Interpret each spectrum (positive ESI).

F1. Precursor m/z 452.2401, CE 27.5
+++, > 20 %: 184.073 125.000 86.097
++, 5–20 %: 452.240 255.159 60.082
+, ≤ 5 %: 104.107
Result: Tentatively the lipid LPC 12:2;O (C20H38NO8P, [M+H]+). Confidence 0.77.
Assigned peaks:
60.082: C3H10N+
86.097: C5H12N+
104.107: C5H14NO+
125.000: C2H6O4P+
184.073: C5H15NO4P+
255.159: C14H23O4+
452.240: precursor

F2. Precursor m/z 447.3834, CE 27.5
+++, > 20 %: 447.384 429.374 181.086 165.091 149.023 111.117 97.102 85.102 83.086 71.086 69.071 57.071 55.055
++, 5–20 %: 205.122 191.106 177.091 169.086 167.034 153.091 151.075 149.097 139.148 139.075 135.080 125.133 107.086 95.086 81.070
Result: C29H51O3+; most likely C29H50O3 as [M+H]+. No structure assigned. Confidence 0.72.
Structure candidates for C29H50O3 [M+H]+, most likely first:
0.30 Tocopherylquinone, CC1=C(C)C(=O)C(CCC(C)(O)CCCC(C)CCCC(C)CCCC(C)C)=C(C)C1=O
0.16 Cc1c(O)c(C)c2c(c1CO)OC(C)(CCCC(C)CCCC(C)CCCC(C)C)CC2
0.10 CC1=C(C)C2(O)OC(C)(CCCC(C)CCCC(C)CCCC(C)C)CCC2=C(C)C1=O
0.07 CC1=C(C)C2=C(CCC(C)(CCCC(C)CCCC(C)CCCC(C)C)O2)C(C)(O)C1=O
0.06 Cc1c(C)c2c(c(C)c1OO)CCC(C)(CCCC(C)CCCC(C)CCCC(C)C)O2
0.31 none of these
Assigned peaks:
55.055: C4H7+
57.071: C4H9+
69.071: C5H9+
71.086: C5H11+
81.070: C6H9+
83.086: C6H11+
85.102: C6H13+
95.086: C7H11+
97.102: C7H13+
107.086: C8H11+
111.117: C8H15+
125.133: C9H17+
135.080: C9H11O+
139.075: C8H11O2+
139.148: C10H19+
149.097: C10H13O+
151.075: C9H11O2+
153.091: C9H13O2+
165.091: C10H13O2+
169.086: C9H13O3+
177.091: C11H13O2+
181.086: C10H13O3+
429.374: C29H49O2+ loss of H2O
447.384: precursor

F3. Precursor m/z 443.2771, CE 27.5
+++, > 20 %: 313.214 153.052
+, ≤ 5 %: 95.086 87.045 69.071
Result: C25H40NaO5+; most likely C25H40O5 as [M+Na]+. No structure assigned. Confidence 0.79.
Assigned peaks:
69.071: C5H9+
87.045: C4H7O2+
95.086: C7H11+
153.052: C6H10NaO3+

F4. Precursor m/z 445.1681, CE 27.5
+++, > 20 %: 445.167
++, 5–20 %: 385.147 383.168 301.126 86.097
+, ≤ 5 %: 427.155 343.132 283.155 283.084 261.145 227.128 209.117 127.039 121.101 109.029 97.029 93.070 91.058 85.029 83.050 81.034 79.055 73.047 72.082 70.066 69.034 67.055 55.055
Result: Small ions: 127.039 C6H7O3+, 121.101 C9H13+, 109.029 C6H5O2+, 97.029 C5H5O2+, 93.070 C7H9+, 86.097 C5H12N+, 85.029 C4H5O2+, 83.050 C5H7O+, 81.034 C5H5O+, 79.055 C6H7+, 72.082 C4H10N+, 70.066 C4H8N+, 69.034 C4H5O+, 67.055 C5H7+.

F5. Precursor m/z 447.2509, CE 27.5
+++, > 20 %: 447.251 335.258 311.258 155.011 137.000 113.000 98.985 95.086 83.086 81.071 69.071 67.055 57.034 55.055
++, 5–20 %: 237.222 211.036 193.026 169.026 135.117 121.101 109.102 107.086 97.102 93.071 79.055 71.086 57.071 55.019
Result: Ion formula probably C22H40O7P+. Confidence 0.54.
Structure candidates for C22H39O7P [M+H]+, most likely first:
0.17 CCC=CCC=CCC=CCCCCCCCC(=O)OCC(O)COP(=O)(O)OC (in silico)
0.83 none of these
Assigned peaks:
55.019: C3H3O+
55.055: C4H7+
57.034: C3H5O+
57.071: C4H9+
67.055: C5H7+
69.071: C5H9+
71.086: C5H11+
79.055: C6H7+
81.071: C6H9+
83.086: C6H11+
93.071: C7H9+
95.086: C7H11+
97.102: C7H13+
98.985: H4O4P+
107.086: C8H11+
109.102: C8H13+
113.000: CH6O4P+
121.101: C9H13+
135.117: C10H15+
137.000: C3H6O4P+
155.011: C3H8O5P+
169.026: C4H10O5P+
193.026: C6H10O5P+
211.036: C6H12O6P+
237.222: C16H29O+
311.258: C19H35O3+
335.258: C21H35O3+
447.251: precursor

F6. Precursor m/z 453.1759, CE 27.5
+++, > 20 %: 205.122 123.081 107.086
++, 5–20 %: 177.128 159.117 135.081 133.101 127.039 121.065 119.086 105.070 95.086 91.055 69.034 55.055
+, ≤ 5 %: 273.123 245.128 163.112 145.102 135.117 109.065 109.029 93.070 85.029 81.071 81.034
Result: Ion formula probably C22H29O10+. Confidence 0.79.
Assigned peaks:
55.055: C4H7+
69.034: C4H5O+
81.034: C5H5O+
81.071: C6H9+
85.029: C4H5O2+
91.055: C7H7+
93.070: C7H9+
95.086: C7H11+
105.070: C8H9+
107.086: C8H11+
109.029: C6H5O2+
109.065: C7H9O+
119.086: C9H11+
121.065: C8H9O+
123.081: C8H11O+
127.039: C6H7O3+
133.101: C10H13+
135.081: C9H11O+
135.117: C10H15+
145.102: C11H13+
159.117: C12H15+
163.112: C11H15O+
177.128: C12H17O+
205.122: C13H17O2+

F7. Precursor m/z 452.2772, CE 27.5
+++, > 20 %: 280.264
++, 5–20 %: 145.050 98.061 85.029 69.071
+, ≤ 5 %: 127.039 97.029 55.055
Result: Tentative formulas, best first: C21H43NO7P+ 0.67. Top candidate: [M+H]+ of C21H42NO7P. If C21H43NO7P+: peaks explained: 280.264 C18H34NO+, 145.050 C6H9O4+, 127.039 C6H7O3+, 98.061 C5H8NO+, 97.029 C5H5O2+, 85.029 C4H5O2+, 69.071 C5H9+, 55.055 C4H7+. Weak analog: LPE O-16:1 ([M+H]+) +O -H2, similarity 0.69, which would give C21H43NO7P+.

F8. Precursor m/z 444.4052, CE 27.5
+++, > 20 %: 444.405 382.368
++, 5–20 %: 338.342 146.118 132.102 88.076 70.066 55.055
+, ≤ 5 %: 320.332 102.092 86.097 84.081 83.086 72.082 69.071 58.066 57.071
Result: Ion formula probably C26H54NO4+. Class: Organonitrogen compounds. Confidence 0.81.
Structure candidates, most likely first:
0.35 CCCCCCCCC=CCCCCCCCCN(CCOCCO)CCOCCO as [M+H]+
0.03 CCCCCCCCC=CCCCCCCCC[N+](CCO)(CCO)CCOCCO as [M]+ (in silico)
0.62 none of these
Assigned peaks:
55.055: C4H7+
57.071: C4H9+
58.066: C3H8N+
69.071: C5H9+
70.066: C4H8N+
72.082: C4H10N+
83.086: C6H11+
84.081: C5H10N+
86.097: C5H12N+
88.076: C4H10NO+
102.092: C5H12NO+
132.102: C6H14NO2+
146.118: C7H16NO2+
338.342: C22H44NO+
382.368: C24H48NO2+ loss of C2H6O2
444.405: precursor

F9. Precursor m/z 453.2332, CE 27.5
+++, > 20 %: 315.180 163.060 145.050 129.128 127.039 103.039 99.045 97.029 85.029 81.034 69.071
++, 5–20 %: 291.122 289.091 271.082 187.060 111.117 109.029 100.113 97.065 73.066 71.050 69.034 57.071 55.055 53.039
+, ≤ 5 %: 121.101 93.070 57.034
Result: C20H37O11+; most likely C20H36O11 as [M+H]+. No structure assigned. Confidence 0.85.
Assigned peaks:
53.039: C4H5+
55.055: C4H7+
57.034: C3H5O+
57.071: C4H9+
69.034: C4H5O+
69.071: C5H9+
71.050: C4H7O+
73.066: C4H9O+
81.034: C5H5O+
85.029: C4H5O2+
93.070: C7H9+
97.029: C5H5O2+
97.065: C6H9O+
99.045: C5H7O2+
103.039: C4H7O3+
109.029: C6H5O2+
111.117: C8H15+
121.101: C9H13+
127.039: C6H7O3+
129.128: C8H17O+
145.050: C6H9O4+
163.060: C6H11O5+
187.060: C8H11O5+

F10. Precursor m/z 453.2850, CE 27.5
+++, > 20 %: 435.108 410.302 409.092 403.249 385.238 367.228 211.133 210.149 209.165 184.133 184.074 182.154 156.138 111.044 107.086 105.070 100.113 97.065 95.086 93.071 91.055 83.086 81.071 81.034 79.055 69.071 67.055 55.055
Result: Small ions: 111.044 C6H7O2+, 107.086 C8H11+, 105.070 C8H9+, 100.113 C6H14N+, 97.065 C6H9O+, 95.086 C7H11+, 93.071 C7H9+, 91.055 C7H7+, 83.086 C6H11+, 81.071 C6H9+, 81.034 C5H5O+, 79.055 C6H7+.

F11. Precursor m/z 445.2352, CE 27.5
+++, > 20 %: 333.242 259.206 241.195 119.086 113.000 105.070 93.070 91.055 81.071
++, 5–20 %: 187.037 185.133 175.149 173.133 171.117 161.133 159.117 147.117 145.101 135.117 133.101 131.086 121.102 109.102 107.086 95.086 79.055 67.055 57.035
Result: C22H38O7P+; most likely C22H37O7P as [M+H]+. No structure assigned. Confidence 0.84.
Structure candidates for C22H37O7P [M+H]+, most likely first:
0.08 CCC=CCC=CCC=CCC=CCCCCC(=O)OCC(O)COP(=O)(O)OC (in silico)
0.03 CCC=CCC=CCC=CCC=CCCCCC(=O)OC(CO)COP(=O)(O)OC (in silico)
0.89 none of these
Assigned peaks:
57.035: C3H5O+
67.055: C5H7+
79.055: C6H7+
81.071: C6H9+
91.055: C7H7+
93.070: C7H9+
95.086: C7H11+
105.070: C8H9+
107.086: C8H11+
109.102: C8H13+
113.000: CH6O4P+
119.086: C9H11+
121.102: C9H13+
131.086: C10H11+
133.101: C10H13+
135.117: C10H15+
145.101: C11H13+
147.117: C11H15+
159.117: C12H15+
161.133: C12H17+
171.117: C13H15+
173.133: C13H17+
175.149: C13H19+
185.133: C14H17+
187.037: C4H12O6P+
241.195: C18H25+
259.206: C18H27O+

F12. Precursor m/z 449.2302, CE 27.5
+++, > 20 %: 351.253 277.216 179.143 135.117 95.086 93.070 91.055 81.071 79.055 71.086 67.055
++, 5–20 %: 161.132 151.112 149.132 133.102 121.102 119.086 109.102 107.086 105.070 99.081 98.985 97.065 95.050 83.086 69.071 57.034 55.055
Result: Tentatively the lipid LPA 18:3;O (C21H37O8P, [M+H]+). Confidence 0.77.
Assigned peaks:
55.055: C4H7+
57.034: C3H5O+
67.055: C5H7+
69.071: C5H9+
71.086: C5H11+
79.055: C6H7+
81.071: C6H9+
83.086: C6H11+
91.055: C7H7+
93.070: C7H9+
95.050: C6H7O+
95.086: C7H11+
97.065: C6H9O+
98.985: H4O4P+
99.081: C6H11O+
105.070: C8H9+
107.086: C8H11+
109.102: C8H13+
119.086: C9H11+
121.102: C9H13+
133.102: C10H13+
135.117: C10H15+
149.132: C11H17+
151.112: C10H15O+
161.132: C12H17+
179.143: C12H19O+
277.216: C18H29O2+
351.253: C21H35O4+ loss of H3PO4

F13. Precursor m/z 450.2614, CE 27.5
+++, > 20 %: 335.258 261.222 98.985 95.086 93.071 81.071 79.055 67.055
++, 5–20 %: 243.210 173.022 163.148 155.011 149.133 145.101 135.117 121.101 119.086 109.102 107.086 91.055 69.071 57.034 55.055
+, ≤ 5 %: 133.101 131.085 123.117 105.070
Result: Composition C21H41NO7P+; not identified further. Confidence 0.99.
Assigned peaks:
55.055: C4H7+
57.034: C3H5O+
67.055: C5H7+
69.071: C5H9+
79.055: C6H7+
81.071: C6H9+
91.055: C7H7+
93.071: C7H9+
95.086: C7H11+
98.985: H4O4P+
105.070: C8H9+
107.086: C8H11+
109.102: C8H13+
119.086: C9H11+
121.101: C9H13+
123.117: C9H15+
131.085: C10H11+
133.101: C10H13+
135.117: C10H15+
145.101: C11H13+
149.133: C11H17+
155.011: C3H8O5P+
163.148: C12H19+
173.022: C3H10O6P+
261.222: C18H29O+

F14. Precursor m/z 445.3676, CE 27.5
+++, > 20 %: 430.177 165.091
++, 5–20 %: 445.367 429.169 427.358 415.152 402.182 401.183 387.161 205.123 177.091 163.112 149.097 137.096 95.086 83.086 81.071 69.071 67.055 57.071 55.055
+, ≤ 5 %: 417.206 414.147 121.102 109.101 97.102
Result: C29H49O3+; most likely C29H48O3 as [M+H]+. No structure assigned. Confidence 0.73.
Assigned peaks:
55.055: C4H7+
57.071: C4H9+
67.055: C5H7+
69.071: C5H9+
81.071: C6H9+
83.086: C6H11+
95.086: C7H11+
97.102: C7H13+
109.101: C8H13+
121.102: C9H13+
137.096: C9H13O+
149.097: C10H13O+
163.112: C11H15O+
165.091: C10H13O2+
177.091: C11H13O2+
205.123: C13H17O2+
427.358: C29H47O2+ loss of H2O
445.367: precursor

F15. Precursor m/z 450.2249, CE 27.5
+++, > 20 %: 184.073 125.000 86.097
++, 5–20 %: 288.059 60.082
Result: C20H37NO8P+; most likely C20H36NO8P as [M+H]+. No structure assigned. Confidence 0.72.
Structure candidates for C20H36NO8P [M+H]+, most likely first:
0.12 CCCC=CC(=O)OCC(COP(=O)([O-])OCC[N+](C)(C)C)OC(=O)C=CCCC (in silico)
0.88 none of these
Assigned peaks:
60.082: C3H10N+
86.097: C5H12N+
125.000: C2H6O4P+
184.073: C5H15NO4P+

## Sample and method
Study organism: Canna indica
Instrument: Q Exactive
Title: Reference metabolome of Canna indica, several tissues, redundant spectra removed
